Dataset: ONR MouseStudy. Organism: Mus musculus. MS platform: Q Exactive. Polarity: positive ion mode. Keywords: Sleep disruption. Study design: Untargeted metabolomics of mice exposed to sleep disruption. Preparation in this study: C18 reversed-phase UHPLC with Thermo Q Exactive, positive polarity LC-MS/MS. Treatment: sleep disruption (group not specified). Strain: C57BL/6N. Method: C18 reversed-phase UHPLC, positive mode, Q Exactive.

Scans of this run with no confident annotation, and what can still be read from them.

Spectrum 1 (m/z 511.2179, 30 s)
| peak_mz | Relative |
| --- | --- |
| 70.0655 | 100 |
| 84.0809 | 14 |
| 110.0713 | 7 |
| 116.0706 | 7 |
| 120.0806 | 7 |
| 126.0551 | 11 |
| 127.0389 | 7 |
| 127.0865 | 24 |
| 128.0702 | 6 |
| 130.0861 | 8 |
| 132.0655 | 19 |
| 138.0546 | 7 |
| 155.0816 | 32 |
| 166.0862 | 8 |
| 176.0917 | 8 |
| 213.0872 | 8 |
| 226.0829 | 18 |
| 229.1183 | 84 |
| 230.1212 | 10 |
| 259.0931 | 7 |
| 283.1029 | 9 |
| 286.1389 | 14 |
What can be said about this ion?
Best ion formula, uncertain: C21H31N6O9+. Estimated probability 0.68.
Assigned peaks: 286.1389: C12H20N3O5+ | 226.0829: C9H12N3O4+ | 176.0917: C7H14NO4+ | 166.0862: C9H12NO2+ | 155.0816: C7H11N2O2+ | 138.0546: C7H8NO2+ | 132.0655: C5H10NO3+ | 130.0861: C6H12NO2+ | 128.0702: C6H10NO2+ | 127.0865: C6H11N2O+ | 127.0389: C6H7O3+ | 126.0551: C6H8NO2+ | 120.0806: C8H10N+ | 116.0706: C5H10NO2+ | 110.0713: C5H8N3+ | 84.0809: C5H10N+ | 70.0655: C4H8N+

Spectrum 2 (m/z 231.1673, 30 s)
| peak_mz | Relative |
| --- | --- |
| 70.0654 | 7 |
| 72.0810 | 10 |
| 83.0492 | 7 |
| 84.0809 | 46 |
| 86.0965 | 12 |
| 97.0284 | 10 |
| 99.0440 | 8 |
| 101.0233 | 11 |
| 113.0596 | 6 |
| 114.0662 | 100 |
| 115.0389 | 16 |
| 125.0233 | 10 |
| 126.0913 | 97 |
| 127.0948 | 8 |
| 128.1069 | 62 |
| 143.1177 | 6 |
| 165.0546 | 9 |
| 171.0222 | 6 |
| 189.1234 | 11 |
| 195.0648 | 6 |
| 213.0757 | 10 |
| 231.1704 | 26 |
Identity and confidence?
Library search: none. Formula: undetermined.

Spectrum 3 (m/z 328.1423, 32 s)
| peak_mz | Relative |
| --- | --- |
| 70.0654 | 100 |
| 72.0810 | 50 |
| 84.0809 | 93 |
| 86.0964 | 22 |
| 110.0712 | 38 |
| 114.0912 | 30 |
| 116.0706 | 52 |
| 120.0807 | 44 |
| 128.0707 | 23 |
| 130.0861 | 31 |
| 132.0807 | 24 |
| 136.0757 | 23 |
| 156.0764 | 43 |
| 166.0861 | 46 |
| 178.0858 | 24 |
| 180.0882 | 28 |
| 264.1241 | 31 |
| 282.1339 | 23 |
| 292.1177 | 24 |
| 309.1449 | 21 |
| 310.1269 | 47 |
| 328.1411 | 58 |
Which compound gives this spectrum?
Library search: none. Tentative formulas, best first: C15H23ClN3O3+, score 0.09. Fragments with one fitting formula: 156.0764 C6H10N3O2+, 132.0807 C9H10N+, 120.0807 C8H10N+, 116.0706 C5H10NO2+, 86.0964 C5H12N+, 84.0809 C5H10N+, 72.0810 C4H10N+, 70.0654 C4H8N+. Commonly read as 120.0807 (phenylalanine immonium), 86.0964 (leucine or isoleucine immonium), 84.0809 (lysine or pipecolate immonium), though other structures fit.

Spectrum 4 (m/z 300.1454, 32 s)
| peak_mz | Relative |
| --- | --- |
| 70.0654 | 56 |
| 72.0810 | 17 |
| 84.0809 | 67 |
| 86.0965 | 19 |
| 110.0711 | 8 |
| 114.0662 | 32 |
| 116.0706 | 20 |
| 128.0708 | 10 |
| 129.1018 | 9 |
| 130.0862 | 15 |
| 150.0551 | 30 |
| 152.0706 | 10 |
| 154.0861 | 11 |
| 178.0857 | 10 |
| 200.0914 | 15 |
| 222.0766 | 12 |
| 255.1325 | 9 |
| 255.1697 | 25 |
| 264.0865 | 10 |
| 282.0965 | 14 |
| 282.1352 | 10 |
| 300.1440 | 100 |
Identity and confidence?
Best ion formula, uncertain: C14H22NO6+. Another ion of the same compound would help confirm this. Estimated probability 0.63.
Assigned peaks: 300.1440: precursor | 282.1352: C14H20NO5+ (H2O lost) | 222.0766: C11H12NO4+ (C3H10O2 lost) | 200.0914: C9H14NO4+ (C5H8O2 lost) | 178.0857: C10H12NO2+ (C4H10O4 lost) | 154.0861: C8H12NO2+ (C6H10O4 lost) | 152.0706: C8H10NO2+ (C6H12O4 lost) | 150.0551: C8H8NO2+ (C6H14O4 lost) | 130.0862: C6H12NO2+ (C8H10O4 lost) | 128.0708: C6H10NO2+ (C8H12O4 lost) | 116.0706: C5H10NO2+ (C9H12O4 lost) | 86.0965: C5H12N+ | 84.0809: C5H10N+ | 72.0810: C4H10N+ | 70.0654: C4H8N+

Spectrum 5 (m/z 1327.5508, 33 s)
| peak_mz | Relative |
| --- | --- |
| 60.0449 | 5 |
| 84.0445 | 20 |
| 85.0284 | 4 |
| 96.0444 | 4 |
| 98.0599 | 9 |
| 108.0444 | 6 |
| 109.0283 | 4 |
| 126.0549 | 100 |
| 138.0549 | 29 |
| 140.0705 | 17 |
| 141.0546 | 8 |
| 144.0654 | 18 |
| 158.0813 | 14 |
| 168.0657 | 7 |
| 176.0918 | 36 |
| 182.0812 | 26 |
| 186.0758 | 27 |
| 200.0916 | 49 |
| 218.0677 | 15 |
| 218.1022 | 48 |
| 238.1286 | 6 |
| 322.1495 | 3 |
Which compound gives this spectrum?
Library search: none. Formula: undetermined. Fragments with one fitting formula: 144.0654 C6H10NO3+, 84.0445 C4H6NO+, 60.0449 C2H6NO+. Commonly read as 84.0445 (glutamate or glutamine fragment), though other structures fit.

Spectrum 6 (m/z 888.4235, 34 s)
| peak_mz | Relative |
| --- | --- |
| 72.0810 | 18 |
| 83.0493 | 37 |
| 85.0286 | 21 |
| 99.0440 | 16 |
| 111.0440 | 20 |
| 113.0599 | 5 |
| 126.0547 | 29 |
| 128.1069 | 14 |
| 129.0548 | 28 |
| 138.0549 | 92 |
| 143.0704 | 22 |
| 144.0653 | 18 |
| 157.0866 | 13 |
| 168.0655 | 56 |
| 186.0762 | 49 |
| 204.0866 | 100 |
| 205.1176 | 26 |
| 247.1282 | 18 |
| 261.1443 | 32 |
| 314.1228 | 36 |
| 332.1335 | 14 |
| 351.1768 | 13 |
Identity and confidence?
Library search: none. Formula: undetermined. Fragments with one fitting formula: 157.0866 C8H13O3+, 144.0653 C6H10NO3+, 85.0286 C4H5O2+, 72.0810 C4H10N+.

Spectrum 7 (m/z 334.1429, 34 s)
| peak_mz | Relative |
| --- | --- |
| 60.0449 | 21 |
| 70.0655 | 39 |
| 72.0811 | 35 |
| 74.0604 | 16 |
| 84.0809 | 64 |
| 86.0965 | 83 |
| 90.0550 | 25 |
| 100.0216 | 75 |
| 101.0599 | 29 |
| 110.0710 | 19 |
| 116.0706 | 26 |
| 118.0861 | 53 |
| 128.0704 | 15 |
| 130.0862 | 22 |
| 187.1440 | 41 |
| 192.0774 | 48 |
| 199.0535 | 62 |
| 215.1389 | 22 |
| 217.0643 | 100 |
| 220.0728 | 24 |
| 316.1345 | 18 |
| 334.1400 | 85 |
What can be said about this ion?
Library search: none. Tentative formulas, best first: C13H24N3O5S+, score 0.43. Fragments with one fitting formula: 118.0861 C5H12NO2+, 116.0706 C5H10NO2+, 110.0710 C5H8N3+, 90.0550 C3H8NO2+, 86.0965 C5H12N+, 84.0809 C5H10N+, 74.0604 C3H8NO+, 72.0811 C4H10N+, 70.0655 C4H8N+, 60.0449 C2H6NO+. Commonly read as 110.0710 (histidine immonium), 86.0965 (leucine or isoleucine immonium), 84.0809 (lysine or pipecolate immonium), though other structures fit.

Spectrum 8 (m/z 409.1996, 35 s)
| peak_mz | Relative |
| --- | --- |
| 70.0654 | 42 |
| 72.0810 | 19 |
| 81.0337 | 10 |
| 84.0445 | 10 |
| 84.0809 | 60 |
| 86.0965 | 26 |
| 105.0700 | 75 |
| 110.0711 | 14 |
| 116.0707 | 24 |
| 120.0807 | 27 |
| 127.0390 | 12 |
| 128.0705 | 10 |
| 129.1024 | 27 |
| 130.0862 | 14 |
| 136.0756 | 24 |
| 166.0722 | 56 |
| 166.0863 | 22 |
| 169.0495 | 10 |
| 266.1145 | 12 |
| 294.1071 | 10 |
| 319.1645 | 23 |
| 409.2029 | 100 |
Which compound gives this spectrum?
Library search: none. Formula: undetermined. Fragments with one fitting formula: 120.0807 C8H10N+, 116.0707 C5H10NO2+, 105.0700 C8H9+, 86.0965 C5H12N+, 84.0809 C5H10N+, 84.0445 C4H6NO+, 72.0810 C4H10N+, 70.0654 C4H8N+. Commonly read as 120.0807 (phenylalanine immonium), 86.0965 (leucine or isoleucine immonium), 84.0809 (lysine or pipecolate immonium), though other structures fit.

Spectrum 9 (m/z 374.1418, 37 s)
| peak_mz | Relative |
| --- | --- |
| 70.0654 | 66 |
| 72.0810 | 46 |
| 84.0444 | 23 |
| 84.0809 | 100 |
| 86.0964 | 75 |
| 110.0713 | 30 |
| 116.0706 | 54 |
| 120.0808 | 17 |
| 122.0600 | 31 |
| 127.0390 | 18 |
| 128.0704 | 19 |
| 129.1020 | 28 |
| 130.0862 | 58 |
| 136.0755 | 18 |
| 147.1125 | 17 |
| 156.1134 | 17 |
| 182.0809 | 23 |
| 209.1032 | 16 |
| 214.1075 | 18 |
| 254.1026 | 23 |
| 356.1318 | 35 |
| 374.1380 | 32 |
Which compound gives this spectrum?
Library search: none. Tentative formulas, best first: C12H20N7O7+, score 0.15. Losses from the precursor: H2O to 356.1318. Fragments with one fitting formula: 147.1125 C6H15N2O2+, 120.0808 C8H10N+, 116.0706 C5H10NO2+, 86.0964 C5H12N+, 84.0809 C5H10N+, 84.0444 C4H6NO+, 72.0810 C4H10N+, 70.0654 C4H8N+. Commonly read as 120.0808 (phenylalanine immonium), 86.0964 (leucine or isoleucine immonium), 84.0809 (lysine or pipecolate immonium), though other structures fit.

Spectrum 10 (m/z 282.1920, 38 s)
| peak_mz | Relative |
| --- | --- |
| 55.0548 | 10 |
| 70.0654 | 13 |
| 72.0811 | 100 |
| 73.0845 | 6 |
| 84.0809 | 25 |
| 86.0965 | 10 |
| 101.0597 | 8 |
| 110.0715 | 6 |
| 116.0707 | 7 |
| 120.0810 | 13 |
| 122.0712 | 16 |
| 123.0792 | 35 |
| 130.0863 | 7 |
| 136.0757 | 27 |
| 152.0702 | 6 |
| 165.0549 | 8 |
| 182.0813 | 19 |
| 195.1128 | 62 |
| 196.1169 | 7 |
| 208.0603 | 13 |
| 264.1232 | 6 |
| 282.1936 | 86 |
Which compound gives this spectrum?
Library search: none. Formula: undetermined. Fragments with one fitting formula: 86.0965 C5H12N+, 72.0811 C4H10N+, 70.0654 C4H8N+, 55.0548 C4H7+.

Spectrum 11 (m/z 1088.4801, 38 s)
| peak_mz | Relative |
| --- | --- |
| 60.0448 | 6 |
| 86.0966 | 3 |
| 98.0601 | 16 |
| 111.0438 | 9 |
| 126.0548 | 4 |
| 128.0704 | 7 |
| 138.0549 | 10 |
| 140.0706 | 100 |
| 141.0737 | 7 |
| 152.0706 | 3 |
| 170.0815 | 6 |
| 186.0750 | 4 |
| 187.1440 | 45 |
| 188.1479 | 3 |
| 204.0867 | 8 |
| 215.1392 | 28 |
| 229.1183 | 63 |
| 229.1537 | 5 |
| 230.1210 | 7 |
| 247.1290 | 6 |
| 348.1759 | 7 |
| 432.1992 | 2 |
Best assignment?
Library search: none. Formula: undetermined. Fragments with one fitting formula: 170.0815 C8H12NO3+, 60.0448 C2H6NO+.

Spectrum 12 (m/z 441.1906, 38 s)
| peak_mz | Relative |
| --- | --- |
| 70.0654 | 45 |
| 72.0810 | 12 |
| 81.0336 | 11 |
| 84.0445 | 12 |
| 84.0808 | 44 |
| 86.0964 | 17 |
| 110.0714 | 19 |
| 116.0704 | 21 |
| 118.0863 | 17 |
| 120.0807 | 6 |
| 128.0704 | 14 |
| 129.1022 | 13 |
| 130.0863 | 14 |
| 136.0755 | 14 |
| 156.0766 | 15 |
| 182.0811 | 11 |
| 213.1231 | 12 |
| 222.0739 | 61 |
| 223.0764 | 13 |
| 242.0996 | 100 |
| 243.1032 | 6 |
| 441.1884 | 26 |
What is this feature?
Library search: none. Formula: undetermined. Fragments with one fitting formula: 120.0807 C8H10N+, 118.0863 C5H12NO2+, 116.0704 C5H10NO2+, 86.0964 C5H12N+, 84.0808 C5H10N+, 84.0445 C4H6NO+, 72.0810 C4H10N+, 70.0654 C4H8N+. Commonly read as 86.0964 (leucine or isoleucine immonium), 84.0808 (lysine or pipecolate immonium), 70.0654 (proline immonium), though other structures fit.

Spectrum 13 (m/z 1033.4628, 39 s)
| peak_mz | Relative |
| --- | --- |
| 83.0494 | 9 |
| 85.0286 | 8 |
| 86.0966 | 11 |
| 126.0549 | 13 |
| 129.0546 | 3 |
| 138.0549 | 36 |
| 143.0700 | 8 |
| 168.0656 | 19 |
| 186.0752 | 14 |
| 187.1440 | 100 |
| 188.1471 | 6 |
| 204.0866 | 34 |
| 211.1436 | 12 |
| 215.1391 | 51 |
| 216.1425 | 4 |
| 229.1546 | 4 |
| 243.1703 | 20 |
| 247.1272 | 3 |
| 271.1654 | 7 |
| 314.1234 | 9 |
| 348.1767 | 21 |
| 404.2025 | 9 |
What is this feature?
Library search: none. Formula: undetermined. Fragments with one fitting formula: 86.0966 C5H12N+, 85.0286 C4H5O2+, 83.0494 C5H7O+.

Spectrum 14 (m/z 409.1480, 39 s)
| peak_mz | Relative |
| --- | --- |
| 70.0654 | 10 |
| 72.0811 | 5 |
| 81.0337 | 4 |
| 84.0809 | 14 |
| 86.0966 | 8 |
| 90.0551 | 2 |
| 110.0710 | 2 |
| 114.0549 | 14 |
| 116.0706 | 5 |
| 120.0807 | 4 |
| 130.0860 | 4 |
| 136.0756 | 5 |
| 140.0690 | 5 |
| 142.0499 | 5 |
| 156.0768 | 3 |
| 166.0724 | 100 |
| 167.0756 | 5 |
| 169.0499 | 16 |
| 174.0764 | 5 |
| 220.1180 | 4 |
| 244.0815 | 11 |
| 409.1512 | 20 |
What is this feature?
Best ion formula, uncertain: C19H22N4NaO5+. Another ion of the same compound would help confirm this.

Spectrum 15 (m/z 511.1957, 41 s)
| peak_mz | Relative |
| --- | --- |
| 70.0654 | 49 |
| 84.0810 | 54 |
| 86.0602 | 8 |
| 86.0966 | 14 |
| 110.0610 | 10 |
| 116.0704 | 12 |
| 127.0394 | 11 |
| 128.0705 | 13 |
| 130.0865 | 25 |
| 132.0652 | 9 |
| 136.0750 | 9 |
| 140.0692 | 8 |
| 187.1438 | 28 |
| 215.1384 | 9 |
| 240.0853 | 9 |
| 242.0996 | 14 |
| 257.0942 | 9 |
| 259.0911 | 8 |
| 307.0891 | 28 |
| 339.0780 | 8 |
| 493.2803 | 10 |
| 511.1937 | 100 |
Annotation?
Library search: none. Formula: undetermined. Fragments with one fitting formula: 132.0652 C5H10NO3+, 130.0865 C6H12NO2+, 127.0394 C6H7O3+, 116.0704 C5H10NO2+, 110.0610 C6H8NO+, 86.0966 C5H12N+, 86.0602 C4H8NO+, 84.0810 C5H10N+, 70.0654 C4H8N+. Commonly read as 86.0966 (leucine or isoleucine immonium), 84.0810 (lysine or pipecolate immonium), 70.0654 (proline immonium), though other structures fit.

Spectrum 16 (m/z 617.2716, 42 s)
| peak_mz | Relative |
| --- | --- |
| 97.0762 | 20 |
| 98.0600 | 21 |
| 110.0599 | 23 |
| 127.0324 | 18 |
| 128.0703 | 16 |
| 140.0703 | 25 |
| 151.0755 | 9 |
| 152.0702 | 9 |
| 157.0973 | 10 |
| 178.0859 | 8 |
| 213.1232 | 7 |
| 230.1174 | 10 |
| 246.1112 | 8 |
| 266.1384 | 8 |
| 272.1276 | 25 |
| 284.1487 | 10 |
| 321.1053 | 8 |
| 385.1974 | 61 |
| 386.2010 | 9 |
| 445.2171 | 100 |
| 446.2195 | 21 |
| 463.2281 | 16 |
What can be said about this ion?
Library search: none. Formula: undetermined. Fragments with one fitting formula: 97.0762 C5H9N2+.

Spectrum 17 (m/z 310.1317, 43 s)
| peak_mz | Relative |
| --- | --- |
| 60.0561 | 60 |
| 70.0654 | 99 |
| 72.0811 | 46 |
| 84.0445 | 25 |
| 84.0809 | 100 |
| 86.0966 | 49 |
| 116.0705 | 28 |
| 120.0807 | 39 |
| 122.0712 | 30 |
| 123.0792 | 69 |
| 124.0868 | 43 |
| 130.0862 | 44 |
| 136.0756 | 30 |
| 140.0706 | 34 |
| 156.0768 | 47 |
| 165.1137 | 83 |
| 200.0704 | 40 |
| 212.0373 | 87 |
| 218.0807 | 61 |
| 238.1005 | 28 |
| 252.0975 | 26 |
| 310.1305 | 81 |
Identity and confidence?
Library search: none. Tentative formulas, best first: C15H21ClN3O2+, score 0.58. Top candidate: [M+H]+ of C15H20ClN3O2. Assuming C15H21ClN3O2+: main product ions: 238.1005 C13H17ClNO+, 156.0768 C6H10N3O2+, 140.0706 C7H10NO2+, 136.0756 C8H10NO+, 130.0862 C6H12NO2+, 124.0868 C6H10N3+, 122.0712 C6H8N3+, 120.0807 C8H10N+, 116.0705 C5H10NO2+, 86.0966 C5H12N+, 84.0809 C5H10N+, 84.0445 C4H6NO+, 72.0811 C4H10N+, 70.0654 C4H8N+.

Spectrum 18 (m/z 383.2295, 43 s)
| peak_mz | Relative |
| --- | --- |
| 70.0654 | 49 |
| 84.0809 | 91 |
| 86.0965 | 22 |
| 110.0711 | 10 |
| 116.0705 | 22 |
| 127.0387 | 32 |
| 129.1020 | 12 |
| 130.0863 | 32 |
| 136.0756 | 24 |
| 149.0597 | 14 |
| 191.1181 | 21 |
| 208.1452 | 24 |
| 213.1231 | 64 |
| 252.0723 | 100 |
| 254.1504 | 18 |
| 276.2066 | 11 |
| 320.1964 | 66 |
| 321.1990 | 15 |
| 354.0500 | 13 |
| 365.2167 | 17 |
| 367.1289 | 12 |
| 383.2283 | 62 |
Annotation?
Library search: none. Formula: undetermined. Fragments with one fitting formula: 116.0705 C5H10NO2+, 86.0965 C5H12N+, 84.0809 C5H10N+, 70.0654 C4H8N+. Commonly read as 86.0965 (leucine or isoleucine immonium), 84.0809 (lysine or pipecolate immonium), 70.0654 (proline immonium), though other structures fit.

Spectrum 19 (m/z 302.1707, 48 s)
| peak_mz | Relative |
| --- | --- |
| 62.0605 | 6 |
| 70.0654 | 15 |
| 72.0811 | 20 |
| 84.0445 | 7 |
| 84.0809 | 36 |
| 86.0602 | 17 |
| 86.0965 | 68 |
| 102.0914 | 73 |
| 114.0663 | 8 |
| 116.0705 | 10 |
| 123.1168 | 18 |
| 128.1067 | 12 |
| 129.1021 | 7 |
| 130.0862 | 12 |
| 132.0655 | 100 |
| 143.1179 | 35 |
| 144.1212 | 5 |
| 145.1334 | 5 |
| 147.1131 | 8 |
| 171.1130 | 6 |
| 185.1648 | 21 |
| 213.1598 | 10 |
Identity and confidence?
Best ion formula, uncertain: C13H24N3O5+. Another ion of the same compound would help confirm this. Estimated probability 0.82.
Assigned peaks: 213.1598: C11H21N2O2+ (C2H3NO3 lost) | 185.1648: C10H21N2O+ (C3H3NO4 lost) | 171.1130: C8H15N2O2+ (C5H9NO3 lost) | 147.1131: C6H15N2O2+ (C7H9NO3 lost) | 145.1334: C7H17N2O+ (C6H7NO4 lost) | 143.1179: C7H15N2O+ (C6H9NO4 lost) | 132.0655: C5H10NO3+ (C8H14N2O2 lost) | 130.0862: C6H12NO2+ (C7H12N2O3 lost) | 129.1021: C6H13N2O+ (C7H11NO4 lost) | 128.1067: C7H14NO+ (C6H10N2O4 lost) | 123.1168: C9H15+ (C4H9N3O5 lost) | 116.0705: C5H10NO2+ (C8H14N2O3 lost) | 114.0663: C4H8N3O+ (C9H16O4 lost) | 102.0914: C5H12NO+ | 86.0965: C5H12N+ | 86.0602: C4H8NO+ | 84.0809: C5H10N+ | 84.0445: C4H6NO+ | 72.0811: C4H10N+ | 70.0654: C4H8N+ | 62.0605: C2H8NO+

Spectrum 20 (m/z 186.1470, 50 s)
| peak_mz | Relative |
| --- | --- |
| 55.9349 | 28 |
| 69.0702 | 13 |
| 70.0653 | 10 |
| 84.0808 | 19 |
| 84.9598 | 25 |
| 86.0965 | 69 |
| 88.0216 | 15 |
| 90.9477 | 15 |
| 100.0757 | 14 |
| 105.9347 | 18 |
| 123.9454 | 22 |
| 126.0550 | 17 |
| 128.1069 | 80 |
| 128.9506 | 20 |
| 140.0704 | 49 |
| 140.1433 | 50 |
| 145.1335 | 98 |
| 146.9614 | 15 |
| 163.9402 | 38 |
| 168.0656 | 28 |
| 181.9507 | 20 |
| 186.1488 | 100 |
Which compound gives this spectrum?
Ion C10H20NO2+, likely [M+H]+ of C10H19NO2; structure open. Much of the strong signal is not assigned to this ion.

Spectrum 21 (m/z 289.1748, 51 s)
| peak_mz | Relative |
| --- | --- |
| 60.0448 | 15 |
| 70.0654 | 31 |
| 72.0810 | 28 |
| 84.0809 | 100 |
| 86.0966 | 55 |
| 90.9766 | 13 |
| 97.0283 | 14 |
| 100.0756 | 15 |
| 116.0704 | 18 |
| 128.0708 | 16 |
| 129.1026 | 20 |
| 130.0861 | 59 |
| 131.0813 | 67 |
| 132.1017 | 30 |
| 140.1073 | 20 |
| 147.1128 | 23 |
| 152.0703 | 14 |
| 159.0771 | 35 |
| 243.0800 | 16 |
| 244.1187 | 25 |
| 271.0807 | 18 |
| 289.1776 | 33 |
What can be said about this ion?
Best ion formula, uncertain: C13H25N2O5+. Estimated probability 0.58.
Assigned peaks: 289.1776: precursor | 244.1187: C11H18NO5+ (C2H7N lost) | 159.0771: C6H11N2O3+ (C7H14O2 lost) | 152.0703: C8H10NO2+ (C5H15NO3 lost) | 147.1128: C6H15N2O2+ (C7H10O3 lost) | 140.1073: C8H14NO+ (C5H11NO4 lost) | 132.1017: C6H14NO2+ (C7H11NO3 lost) | 131.0813: C5H11N2O2+ (C8H14O3 lost) | 130.0861: C6H12NO2+ (C7H13NO3 lost) | 129.1026: C6H13N2O+ (C7H12O4 lost) | 128.0708: C6H10NO2+ (C7H15NO3 lost) | 116.0704: C5H10NO2+ (C8H15NO3 lost) | 100.0756: C5H10NO+ (C8H15NO4 lost) | 97.0283: C5H5O2+ (C8H20N2O3 lost) | 86.0966: C5H12N+ | 84.0809: C5H10N+ | 72.0810: C4H10N+ | 70.0654: C4H8N+ | 60.0448: C2H6NO+

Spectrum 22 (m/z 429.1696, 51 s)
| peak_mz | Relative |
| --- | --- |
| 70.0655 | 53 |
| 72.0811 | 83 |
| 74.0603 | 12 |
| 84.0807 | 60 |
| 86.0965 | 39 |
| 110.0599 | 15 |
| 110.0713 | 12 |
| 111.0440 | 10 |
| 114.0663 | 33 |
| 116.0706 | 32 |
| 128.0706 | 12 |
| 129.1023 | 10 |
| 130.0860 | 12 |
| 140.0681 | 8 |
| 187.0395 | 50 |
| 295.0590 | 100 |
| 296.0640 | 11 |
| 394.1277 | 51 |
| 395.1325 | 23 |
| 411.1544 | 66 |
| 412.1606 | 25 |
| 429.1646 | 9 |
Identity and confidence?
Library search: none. Formula: undetermined. Fragments with one fitting formula: 116.0706 C5H10NO2+, 86.0965 C5H12N+, 84.0807 C5H10N+, 74.0603 C3H8NO+, 72.0811 C4H10N+, 70.0655 C4H8N+. Commonly read as 86.0965 (leucine or isoleucine immonium), 84.0807 (lysine or pipecolate immonium), 70.0655 (proline immonium), though other structures fit.
